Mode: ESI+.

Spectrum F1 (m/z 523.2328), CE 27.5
(91.0546;6) = C7H7+
(103.0544;8) = C8H7+
(107.0494;9) = C7H7O+
(123.1168;10) = C9H15+
(131.0491;20) = C9H7O+
(132.0571;12) = C9H8O+•
(147.0441;8) = C9H7O2+
(149.0596;8) = C9H9O2+
(159.0443;6) = C10H7O2+
(160.0520;7) = C10H8O2+•
(161.0598;8) = C10H9O2+
(163.0398;10) = C9H7O3+
(165.0547;8) = C9H9O3+
(167.0703;31) = C9H11O3+
(177.0546;15) = C10H9O3+
(180.0778;10) = C10H12O3+•
(187.0393;8) = C11H7O3+
(189.0540;13) = C11H9O3+
(191.0336;11) = C10H7O4+
(191.0702;17) = C11H11O3+
(192.0777;41) = C11H12O3+•
(193.0859;6) = C11H13O3+
(205.0498;6) = C11H9O4+
(215.0335;29) = C12H7O4+
(235.0752;6) = C16H11O2+
(263.0695;9) = C17H11O3+
(289.0502;6)
(291.0645;20) = C18H11O4+
(313.1433;9) = C19H21O4+
(321.0753;6) = C19H13O5+
(349.0704;13) = C20H13O6+
(351.0860;7) = C20H15O6+
(369.0969;46) = C20H17O7+
(381.0967;28) = C21H17O7+
(399.1069;60) = C21H19O8+
(523.2314;100) = C30H35O8+ precursor
Annotation: Best ion formula, uncertain: C30H35O8+. Confidence 0.57.

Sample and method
Source given for the study: Clematis chinensis
Instrument: Q Exactive
Dataset: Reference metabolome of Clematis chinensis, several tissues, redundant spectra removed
